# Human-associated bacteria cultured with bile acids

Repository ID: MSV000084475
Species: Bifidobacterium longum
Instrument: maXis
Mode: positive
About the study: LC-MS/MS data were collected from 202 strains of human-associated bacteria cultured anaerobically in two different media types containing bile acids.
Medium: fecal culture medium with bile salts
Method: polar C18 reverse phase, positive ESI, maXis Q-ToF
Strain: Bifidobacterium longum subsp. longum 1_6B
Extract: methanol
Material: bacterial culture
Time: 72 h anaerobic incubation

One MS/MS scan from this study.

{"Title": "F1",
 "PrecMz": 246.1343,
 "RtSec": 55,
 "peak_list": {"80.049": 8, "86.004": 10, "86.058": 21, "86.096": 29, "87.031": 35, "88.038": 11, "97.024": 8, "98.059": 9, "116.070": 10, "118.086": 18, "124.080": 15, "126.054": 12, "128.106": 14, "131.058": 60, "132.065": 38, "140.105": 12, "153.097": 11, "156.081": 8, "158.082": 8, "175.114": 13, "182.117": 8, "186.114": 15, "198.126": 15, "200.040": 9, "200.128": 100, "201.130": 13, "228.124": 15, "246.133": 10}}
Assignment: Likely formula C11H19NO5 ([M+H]+, ion C11H20NO5+). Likely class: Carboxylic acids and derivatives. Estimated probability 0.79.
Fragment ions: 80.049 C5H6N+; 98.059 C5H8NO+; 116.070 C5H10NO2+; 118.086 C5H12NO2+; 132.065 C5H10NO3+; 156.081 C11H10N+ (loss of H10O5); 158.082 C7H12NO3+ (loss of C4H8O2); 186.114 C9H16NO3+ (loss of C2H4O2); 200.128 C10H18NO3+ (loss of CH2O2); 228.124 C11H18NO4+ (loss of H2O); 246.133 precursor
Possible structures for C11H19NO5 [M+H]+ (probability): CCCC(O)CC(=O)N1CC(O)CC1C(=O)O (in silico) 0.11; none of these 0.89
